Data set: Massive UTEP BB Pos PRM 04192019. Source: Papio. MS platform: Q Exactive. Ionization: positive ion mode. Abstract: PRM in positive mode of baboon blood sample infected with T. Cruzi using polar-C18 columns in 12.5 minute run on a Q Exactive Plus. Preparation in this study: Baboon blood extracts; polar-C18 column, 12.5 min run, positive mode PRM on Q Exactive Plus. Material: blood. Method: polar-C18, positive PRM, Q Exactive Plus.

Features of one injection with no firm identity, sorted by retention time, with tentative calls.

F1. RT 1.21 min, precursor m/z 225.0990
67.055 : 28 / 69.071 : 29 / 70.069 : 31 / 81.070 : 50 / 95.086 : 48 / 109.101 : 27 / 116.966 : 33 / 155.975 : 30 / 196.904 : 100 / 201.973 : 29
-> Fragments with one fitting formula: 95.086 C7H11+, 81.070 C6H9+, 69.071 C5H9+, 67.055 C5H7+.

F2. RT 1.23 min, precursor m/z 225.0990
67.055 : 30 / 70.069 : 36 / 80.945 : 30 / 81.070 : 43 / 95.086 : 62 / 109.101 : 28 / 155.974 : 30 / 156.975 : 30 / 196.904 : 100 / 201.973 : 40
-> Fragments with one fitting formula: 109.101 C8H13+, 95.086 C7H11+, 81.070 C6H9+, 67.055 C5H7+.

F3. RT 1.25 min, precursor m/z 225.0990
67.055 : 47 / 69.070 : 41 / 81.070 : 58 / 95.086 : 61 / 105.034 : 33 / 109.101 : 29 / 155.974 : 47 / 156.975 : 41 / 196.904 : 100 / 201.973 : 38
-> Fragments with one fitting formula: 109.101 C8H13+, 95.086 C7H11+, 81.070 C6H9+, 69.070 C5H9+, 67.055 C5H7+.

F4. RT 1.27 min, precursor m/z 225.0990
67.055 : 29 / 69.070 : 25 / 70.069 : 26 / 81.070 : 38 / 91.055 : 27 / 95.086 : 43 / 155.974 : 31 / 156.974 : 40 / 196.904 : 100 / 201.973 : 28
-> Fragments with one fitting formula: 95.086 C7H11+, 91.055 C7H7+, 81.070 C6H9+, 69.070 C5H9+, 67.055 C5H7+.

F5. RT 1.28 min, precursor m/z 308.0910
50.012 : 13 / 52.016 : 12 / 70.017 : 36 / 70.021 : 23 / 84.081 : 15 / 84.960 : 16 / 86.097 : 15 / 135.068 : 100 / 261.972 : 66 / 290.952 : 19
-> Fragments with one fitting formula: 86.097 C5H12N+, 84.081 C5H10N+.

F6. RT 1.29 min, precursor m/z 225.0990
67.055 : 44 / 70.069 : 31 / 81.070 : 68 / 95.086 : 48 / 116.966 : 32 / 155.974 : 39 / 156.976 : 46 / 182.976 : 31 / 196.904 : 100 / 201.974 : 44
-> Fragments with one fitting formula: 95.086 C7H11+, 81.070 C6H9+, 67.055 C5H7+.

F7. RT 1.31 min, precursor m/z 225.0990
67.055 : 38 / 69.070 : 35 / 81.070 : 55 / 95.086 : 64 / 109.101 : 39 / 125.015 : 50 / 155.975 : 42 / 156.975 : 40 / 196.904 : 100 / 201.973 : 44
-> Fragments with one fitting formula: 109.101 C8H13+, 95.086 C7H11+, 81.070 C6H9+, 69.070 C5H9+, 67.055 C5H7+.

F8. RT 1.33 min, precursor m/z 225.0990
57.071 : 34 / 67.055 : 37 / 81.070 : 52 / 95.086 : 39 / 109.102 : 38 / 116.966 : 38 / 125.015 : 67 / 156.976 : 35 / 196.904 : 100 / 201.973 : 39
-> Fragments with one fitting formula: 109.102 C8H13+, 95.086 C7H11+, 81.070 C6H9+, 67.055 C5H7+, 57.071 C4H9+.
